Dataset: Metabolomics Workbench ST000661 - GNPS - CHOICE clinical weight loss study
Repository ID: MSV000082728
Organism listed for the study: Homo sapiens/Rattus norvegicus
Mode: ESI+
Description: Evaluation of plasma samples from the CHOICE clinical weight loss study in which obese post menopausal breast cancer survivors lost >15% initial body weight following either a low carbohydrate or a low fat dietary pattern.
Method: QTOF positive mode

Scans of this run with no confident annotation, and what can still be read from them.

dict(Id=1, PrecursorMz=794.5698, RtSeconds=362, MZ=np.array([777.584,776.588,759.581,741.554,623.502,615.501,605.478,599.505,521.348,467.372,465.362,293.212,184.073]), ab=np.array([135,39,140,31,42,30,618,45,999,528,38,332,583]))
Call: Ion formula C45H81NO8P+; adduct and structure open.

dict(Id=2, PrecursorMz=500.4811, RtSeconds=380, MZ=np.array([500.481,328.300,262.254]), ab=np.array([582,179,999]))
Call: Tentatively the lipid Cer 34:2;O2 (C34H65NO3, [M+H-2H2O]+). This ion alone may not settle the call. Estimated probability 0.56.
Assigned peaks: m/z 500.481 precursor; m/z 328.300 C23H38N+ (loss of C11H24O); m/z 262.254 C18H32N+

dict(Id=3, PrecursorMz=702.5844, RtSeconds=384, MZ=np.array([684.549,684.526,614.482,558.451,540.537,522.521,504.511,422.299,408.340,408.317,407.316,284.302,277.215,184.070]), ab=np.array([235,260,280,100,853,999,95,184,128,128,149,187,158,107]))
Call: Tentative composition C40H80NO8+.
